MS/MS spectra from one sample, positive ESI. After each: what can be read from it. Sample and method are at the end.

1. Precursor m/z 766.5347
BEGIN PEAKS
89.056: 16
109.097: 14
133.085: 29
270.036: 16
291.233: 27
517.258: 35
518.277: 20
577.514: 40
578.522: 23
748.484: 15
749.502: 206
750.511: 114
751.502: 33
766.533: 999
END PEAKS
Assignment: Neutral losses: NH3 to 749.502. Likely formula C39H72O13 ([M+NH4]+, ion C39H76NO13+). This scan alone may not settle the call. Estimated probability 0.76. It comes off at 1514 s.
Chance of each structure for C39H72O13 [M+NH4]+: CCCCCCCCCc1ccc(OCCOCCOCCOCCOCCOCCOCCOCCOCCOCCOCCOCCO)cc1, p=35%; CCCCC(CCCC)c1ccc(OCCOCCOCCOCCOCCOCCOCCOCCOCCOCCOCCOCCO)cc1, p=4%; CCCCCCC(C)(C)c1ccc(OCCOCCOCCOCCOCCOCCOCCOCCOCCOCCOCCOCCO)cc1, p=3%; something else, p=58%

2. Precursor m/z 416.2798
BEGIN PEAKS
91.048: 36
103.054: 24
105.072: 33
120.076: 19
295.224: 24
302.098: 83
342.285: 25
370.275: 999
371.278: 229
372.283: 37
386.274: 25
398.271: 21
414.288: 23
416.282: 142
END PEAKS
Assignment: Neutral losses: CH2O2 to 370.275. Best ion formula, uncertain: C25H38NO4+. Estimated probability 0.54. It comes off at 1471 s.

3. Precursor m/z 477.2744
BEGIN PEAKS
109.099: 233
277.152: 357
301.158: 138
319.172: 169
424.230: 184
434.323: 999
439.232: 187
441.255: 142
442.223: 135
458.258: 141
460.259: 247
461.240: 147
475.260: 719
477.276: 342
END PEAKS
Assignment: No formula scored well. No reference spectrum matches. It comes off at 1459 s.

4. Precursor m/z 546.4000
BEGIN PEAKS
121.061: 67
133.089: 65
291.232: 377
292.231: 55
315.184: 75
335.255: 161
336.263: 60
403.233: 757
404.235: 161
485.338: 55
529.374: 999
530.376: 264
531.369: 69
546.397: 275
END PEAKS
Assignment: Neutral losses: NH3 to 529.374. Peaks explained: 529.374 C29H53O8+, 403.233 C20H35O8+, 291.232 C19H31O2+. Likely formula C29H52O8 ([M+NH4]+, ion C29H56NO8+). Class: Benzene and substituted derivatives. Estimated probability 0.89. It comes off at 1549 s.
Chance of each structure for C29H52O8 [M+NH4]+: CCCCCCC(C)(C)c1ccc(OCCOCCOCCOCCOCCOCCOCCO)cc1, p=8%; CCCCCCCCCc1ccc(OCCOCCOCCOCCOCCOCCOCCO)cc1, p=5%; something else, p=87%

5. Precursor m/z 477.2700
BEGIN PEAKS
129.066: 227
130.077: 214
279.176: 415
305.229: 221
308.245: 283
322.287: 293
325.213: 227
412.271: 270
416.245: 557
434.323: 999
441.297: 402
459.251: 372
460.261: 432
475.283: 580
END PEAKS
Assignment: No formula scored well. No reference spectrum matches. It comes off at 1454 s.

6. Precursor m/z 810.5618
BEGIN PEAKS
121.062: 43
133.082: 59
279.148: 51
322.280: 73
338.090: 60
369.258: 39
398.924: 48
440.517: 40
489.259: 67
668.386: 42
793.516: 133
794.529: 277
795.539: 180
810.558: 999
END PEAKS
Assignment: Best ion formula, uncertain: C41H80NO14+. This scan alone may not settle the call. Estimated probability 0.84. It comes off at 1509 s.

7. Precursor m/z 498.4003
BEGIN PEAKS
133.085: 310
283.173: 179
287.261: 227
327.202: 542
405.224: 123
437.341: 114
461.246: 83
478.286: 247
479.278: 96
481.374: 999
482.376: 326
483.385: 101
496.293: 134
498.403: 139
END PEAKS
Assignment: Neutral losses: NH3 to 481.374. Likely formula C25H52O8 ([M+NH4]+, ion C25H56NO8+). Estimated probability 0.71. It comes off at 1524 s.
Chance of each structure for C25H52O8 [M+NH4]+: CCCCCCCCCCCOCCOCCOCCOCCOCCOCCOCCO, p=49%; something else, p=51%

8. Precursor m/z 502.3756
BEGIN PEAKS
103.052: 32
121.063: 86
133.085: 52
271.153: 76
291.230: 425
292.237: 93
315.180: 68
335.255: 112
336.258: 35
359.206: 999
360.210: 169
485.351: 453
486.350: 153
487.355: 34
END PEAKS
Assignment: Likely formula C27H48O7 ([M+NH4]+, ion C27H52NO7+). It comes off at 1555 s.

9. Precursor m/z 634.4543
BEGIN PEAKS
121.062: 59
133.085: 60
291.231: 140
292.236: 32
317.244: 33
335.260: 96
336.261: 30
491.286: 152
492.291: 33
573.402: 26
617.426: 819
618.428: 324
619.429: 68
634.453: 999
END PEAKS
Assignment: Neutral losses: NH3 to 617.426. Main product ions: 617.426 C33H61O10+, 491.286 C24H43O10+, 291.231 C19H31O2+, 133.085 C6H13O3+. Likely Nonoxynol-9, CCCCCCCCCc1ccc(OCCOCCOCCOCCOCCOCCOCCOCCOCCO)cc1 or a close isomer (C33H60O10, [M+NH4]+). Estimated probability 0.84. It comes off at 1539 s.
Chance of each structure for C33H60O10 [M+NH4]+: Nonoxynol-9, CCCCCCCCCc1ccc(OCCOCCOCCOCCOCCOCCOCCOCCOCCO)cc1, p=40%; CCC(C)CCC(CC)c1ccc(OCCOCCOCCOCCOCCOCCOCCOCCOCCO)cc1, p=8%; CCC(C)CC(C)(CC)c1ccc(OCCOCCOCCOCCOCCOCCOCCOCCOCCO)cc1, p=7%; CCCCCCC(C)(C)c1ccc(OCCOCCOCCOCCOCCOCCOCCOCCOCCO)cc1, p=3%; something else, p=42%

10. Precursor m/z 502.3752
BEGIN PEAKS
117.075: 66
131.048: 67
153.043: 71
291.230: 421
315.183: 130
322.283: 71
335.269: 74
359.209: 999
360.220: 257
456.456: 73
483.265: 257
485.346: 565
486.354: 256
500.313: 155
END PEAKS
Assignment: Neutral losses: NH3 to 485.346. The ion is C27H52NO7+. This scan alone may not settle the call. It comes off at 1547 s.

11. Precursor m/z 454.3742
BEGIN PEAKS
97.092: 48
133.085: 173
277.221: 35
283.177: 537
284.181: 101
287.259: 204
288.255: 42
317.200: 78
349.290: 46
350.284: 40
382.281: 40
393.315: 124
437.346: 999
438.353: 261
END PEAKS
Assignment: Neutral losses: NH3 to 437.346. No formula scored well. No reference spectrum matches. It comes off at 1530 s.

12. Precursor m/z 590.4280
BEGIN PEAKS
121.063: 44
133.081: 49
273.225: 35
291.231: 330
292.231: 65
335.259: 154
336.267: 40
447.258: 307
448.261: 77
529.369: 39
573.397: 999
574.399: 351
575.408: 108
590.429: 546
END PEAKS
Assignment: Neutral losses: NH3 to 573.397. Best ion formula, uncertain: C31H60NO9+. Estimated probability 0.57. It comes off at 1540 s.
Chance of each structure for C31H56O9 [M+NH4]+: CCCCCCCCCc1ccc(OCCOCCOCCOCCOCCOCCOCCOCCO)cc1, p=13%; CCCCCCC(C)(C)c1ccc(OCCOCCOCCOCCOCCOCCOCCOCCO)cc1, p=7%; something else, p=80%

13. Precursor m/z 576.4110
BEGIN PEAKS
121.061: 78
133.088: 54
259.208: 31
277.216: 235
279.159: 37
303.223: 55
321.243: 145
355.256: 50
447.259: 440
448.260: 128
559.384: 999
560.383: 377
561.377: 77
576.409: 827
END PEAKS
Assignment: Neutral losses: NH3 to 559.384. Best ion formula, uncertain: C30H58NO9+. Estimated probability 0.89. It comes off at 1425 s.

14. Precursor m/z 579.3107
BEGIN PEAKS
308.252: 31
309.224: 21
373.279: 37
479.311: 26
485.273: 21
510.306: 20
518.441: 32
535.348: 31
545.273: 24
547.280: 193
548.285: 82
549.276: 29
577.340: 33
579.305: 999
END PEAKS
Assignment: Neutral losses: CH4O to 547.280. No formula scored well. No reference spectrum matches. It comes off at 1550 s.

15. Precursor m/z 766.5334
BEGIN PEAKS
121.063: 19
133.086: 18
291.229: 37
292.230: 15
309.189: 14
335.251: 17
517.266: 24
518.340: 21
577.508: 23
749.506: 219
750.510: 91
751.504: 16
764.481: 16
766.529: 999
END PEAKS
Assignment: Neutral losses: NH3 to 749.506. Assigned ions: 749.506 C39H73O13+, 291.229 C19H31O2+, 133.086 C6H13O3+, 121.063 C8H9O+. Likely formula C39H72O13 ([M+NH4]+, ion C39H76NO13+). Estimated probability 0.77. It comes off at 1516 s.
Chance of each structure for C39H72O13 [M+NH4]+: CCCCCCCCCc1ccc(OCCOCCOCCOCCOCCOCCOCCOCCOCCOCCOCCOCCO)cc1, p=48%; CCCCC(CCCC)c1ccc(OCCOCCOCCOCCOCCOCCOCCOCCOCCOCCOCCOCCO)cc1, p=6%; CCCCCCC(C)(C)c1ccc(OCCOCCOCCOCCOCCOCCOCCOCCOCCOCCOCCOCCO)cc1, p=4%; something else, p=42%

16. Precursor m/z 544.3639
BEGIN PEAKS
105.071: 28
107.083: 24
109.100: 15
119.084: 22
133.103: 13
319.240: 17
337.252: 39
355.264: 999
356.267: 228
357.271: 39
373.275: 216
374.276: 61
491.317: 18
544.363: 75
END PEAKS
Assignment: Likely formula C32H46O6 ([M+NH4]+, ion C32H50NO6+). Class: Steroids and steroid derivatives. Estimated probability 0.76. It comes off at 1424 s.

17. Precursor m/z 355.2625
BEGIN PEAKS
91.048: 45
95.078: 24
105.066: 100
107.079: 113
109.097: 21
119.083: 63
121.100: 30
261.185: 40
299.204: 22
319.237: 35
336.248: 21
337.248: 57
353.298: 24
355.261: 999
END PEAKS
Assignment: Neutral losses: H2O to 337.248, 2 H2O to 319.237. Best ion formula, uncertain: C24H35O2+. The call may need more than this one scan. It comes off at 1429 s.

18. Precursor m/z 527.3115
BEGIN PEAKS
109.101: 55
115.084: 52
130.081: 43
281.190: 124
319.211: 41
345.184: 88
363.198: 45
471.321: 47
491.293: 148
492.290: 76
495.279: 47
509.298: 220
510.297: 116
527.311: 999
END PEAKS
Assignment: Neutral losses: H2O to 509.298, CH4O to 495.279. Fragment formulas: 509.298 C30H41N2O5+, 491.293 C30H39N2O4+. Best ion formula, uncertain: C30H43N2O6+. Estimated probability 0.55. It comes off at 1436 s.

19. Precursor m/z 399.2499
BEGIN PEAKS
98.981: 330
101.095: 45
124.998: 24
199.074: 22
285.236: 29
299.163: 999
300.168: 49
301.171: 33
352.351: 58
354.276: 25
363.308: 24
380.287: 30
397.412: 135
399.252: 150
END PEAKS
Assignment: Likely Tri(butoxyethyl)phosphate, CCCCOCCOP(=O)(OCCOCCCC)OCCOCCCC or a close isomer (C18H39O7P, [M+H]+). Class: Organic phosphoric acids and derivatives. Estimated probability 0.89. It comes off at 1455 s.
Chance of each structure for C18H39O7P [M+H]+: Tri(butoxyethyl)phosphate, CCCCOCCOP(=O)(OCCOCCCC)OCCOCCCC, p=49%; tris[1-(2-methylpropoxy)ethyl] phosphate, CC(C)COC(C)OP(=O)(OC(C)OCC(C)C)OC(C)OCC(C)C, p=17%; something else, p=34%

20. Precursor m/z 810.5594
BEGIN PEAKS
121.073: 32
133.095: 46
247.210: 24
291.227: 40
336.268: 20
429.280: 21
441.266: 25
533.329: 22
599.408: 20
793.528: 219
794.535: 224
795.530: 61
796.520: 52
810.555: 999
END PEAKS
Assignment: Neutral losses: NH3 to 793.528. Likely formula C41H76O14 ([M+NH4]+, ion C41H80NO14+). This scan alone may not settle the call. Estimated probability 0.81. It comes off at 1513 s.
Chance of each structure for C41H76O14 [M+NH4]+: CCCCCCCCCc1ccc(OCCOCCOCCOCCOCCOCCOCCOCCOCCOCCOCCOCCOCCO)cc1, p=37%; CCC(C)CCC(CC)c1ccc(OCCOCCOCCOCCOCCOCCOCCOCCOCCOCCOCCOCCOCCO)cc1, p=3%; something else, p=60%

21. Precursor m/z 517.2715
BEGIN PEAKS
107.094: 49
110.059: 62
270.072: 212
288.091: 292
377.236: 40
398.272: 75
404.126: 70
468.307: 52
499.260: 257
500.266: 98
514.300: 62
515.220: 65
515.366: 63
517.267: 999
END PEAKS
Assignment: Neutral losses: H2O to 499.260. Formula candidates: C31H37N2O5+ (score 0.52, explains 65%). Top candidate: [M+H]+ of C31H36N2O5. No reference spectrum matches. It comes off at 1463 s.

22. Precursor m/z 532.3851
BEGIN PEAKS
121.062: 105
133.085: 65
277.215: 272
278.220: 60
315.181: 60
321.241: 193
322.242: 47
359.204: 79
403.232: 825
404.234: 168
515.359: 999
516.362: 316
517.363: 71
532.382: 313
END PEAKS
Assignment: Neutral losses: NH3 to 515.359. [M+NH4]+ of C28H50O8; best candidate, uncertain: CC(C)(C)CC(C)(C)c1ccc(OCCOCCOCCOCCOCCOCCOCCO)cc1. Estimated probability 0.63. It comes off at 1433 s.
Chance of each structure for C28H50O8 [M+NH4]+: CC(C)(C)CC(C)(C)c1ccc(OCCOCCOCCOCCOCCOCCOCCO)cc1, p=63%; CCCCCC(C)(C)c1ccc(OCCOCCOCCOCCOCCOCCOCCO)cc1, p=3%; something else, p=34%

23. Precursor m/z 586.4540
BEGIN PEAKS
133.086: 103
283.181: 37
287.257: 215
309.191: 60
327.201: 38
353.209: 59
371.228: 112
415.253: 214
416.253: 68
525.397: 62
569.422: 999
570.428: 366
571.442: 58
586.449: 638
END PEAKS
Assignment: Neutral losses: NH3 to 569.422. Likely formula C29H60O10 ([M+NH4]+, ion C29H64NO10+). Estimated probability 0.81. It comes off at 1512 s.
Chance of each structure for C29H60O10 [M+NH4]+: CCCCCCCCCCCOCCOCCOCCOCCOCCOCCOCCOCCOCCO, p=49%; something else, p=51%

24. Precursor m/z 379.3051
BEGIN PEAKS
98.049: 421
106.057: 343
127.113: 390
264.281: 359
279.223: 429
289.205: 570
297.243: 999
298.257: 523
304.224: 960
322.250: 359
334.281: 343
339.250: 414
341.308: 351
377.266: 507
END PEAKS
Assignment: Best ion formula, uncertain: C20H43O6+. May be an in-source fragment. Some main peaks are unassigned, so the spectrum may be mixed. It comes off at 1422 s.

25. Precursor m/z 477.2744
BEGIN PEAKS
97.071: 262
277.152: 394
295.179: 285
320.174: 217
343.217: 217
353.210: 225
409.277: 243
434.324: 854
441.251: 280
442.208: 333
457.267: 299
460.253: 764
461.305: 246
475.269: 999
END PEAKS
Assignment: Neutral losses: HF to 457.267, 2 H2O to 441.251. No formula scored well. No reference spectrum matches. It comes off at 1461 s.

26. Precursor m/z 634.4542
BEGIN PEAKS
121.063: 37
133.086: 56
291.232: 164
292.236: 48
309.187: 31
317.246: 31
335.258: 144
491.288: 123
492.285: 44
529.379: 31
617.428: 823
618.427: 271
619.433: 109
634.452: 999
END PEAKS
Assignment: Neutral losses: NH3 to 617.428. Likely Nonoxynol-9, CCCCCCCCCc1ccc(OCCOCCOCCOCCOCCOCCOCCOCCOCCO)cc1 or a close isomer (C33H60O10, [M+NH4]+). Estimated probability 0.84. It comes off at 1534 s.
Chance of each structure for C33H60O10 [M+NH4]+: Nonoxynol-9, CCCCCCCCCc1ccc(OCCOCCOCCOCCOCCOCCOCCOCCOCCO)cc1, p=39%; CCC(C)CCC(CC)c1ccc(OCCOCCOCCOCCOCCOCCOCCOCCOCCO)cc1, p=8%; CCC(C)CC(C)(CC)c1ccc(OCCOCCOCCOCCOCCOCCOCCOCCOCCO)cc1, p=7%; CCCCCCC(C)(C)c1ccc(OCCOCCOCCOCCOCCOCCOCCOCCOCCO)cc1, p=3%; something else, p=43%

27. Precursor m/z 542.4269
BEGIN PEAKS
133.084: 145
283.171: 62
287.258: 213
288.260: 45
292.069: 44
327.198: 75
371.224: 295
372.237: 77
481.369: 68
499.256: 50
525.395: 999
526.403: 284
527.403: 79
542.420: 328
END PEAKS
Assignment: Neutral losses: NH3 to 525.395. Likely formula C27H56O9 ([M+NH4]+, ion C27H60NO9+). Estimated probability 0.72. It comes off at 1518 s.
Chance of each structure for C27H56O9 [M+NH4]+: CCCCCCCCCCCOCCOCCOCCOCCOCCOCCOCCOCCO, p=49%; something else, p=51%

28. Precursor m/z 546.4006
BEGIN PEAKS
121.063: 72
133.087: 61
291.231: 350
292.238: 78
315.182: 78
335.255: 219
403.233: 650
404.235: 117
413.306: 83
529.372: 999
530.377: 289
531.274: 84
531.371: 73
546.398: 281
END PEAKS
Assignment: Neutral losses: NH3 to 529.372. Likely formula C29H52O8 ([M+NH4]+, ion C29H56NO8+). Estimated probability 0.88. It comes off at 1546 s.
Chance of each structure for C29H52O8 [M+NH4]+: CCCCCCC(C)(C)c1ccc(OCCOCCOCCOCCOCCOCCOCCO)cc1, p=8%; CCCCCCCCCc1ccc(OCCOCCOCCOCCOCCOCCOCCO)cc1, p=5%; something else, p=87%

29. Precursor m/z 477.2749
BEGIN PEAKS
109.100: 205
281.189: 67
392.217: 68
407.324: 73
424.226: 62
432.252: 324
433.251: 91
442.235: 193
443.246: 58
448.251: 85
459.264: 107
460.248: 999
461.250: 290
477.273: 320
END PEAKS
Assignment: Neutral losses: NH3 to 460.248, H2O to 459.264, H2O + NH3 to 442.235, CH3NO to 432.252. Fragments: 460.248 C29H34NO4+, 432.252 C28H34NO3+. Best ion formula, uncertain: C29H37N2O4+. Estimated probability 0.68. It comes off at 1479 s.
Chance of each structure for C29H33NO4 [M+NH4]+: Trifarotene, CC(C)(C)c1cc(-c2cc(-c3ccc(C(=O)O)cc3)ccc2OCCO)ccc1N1CCCC1, p=19%; something else, p=81%

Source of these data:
Organism: Bacillus subtilis
MS platform: micrOTOF-Q II
Sample: material: bacterial culture extract; insecticidal activity class: C; extract: ethyl acetate; medium: A1 liquid medium; method: C18 reverse phase, ESI positive, micrOTOF-Q II
Study: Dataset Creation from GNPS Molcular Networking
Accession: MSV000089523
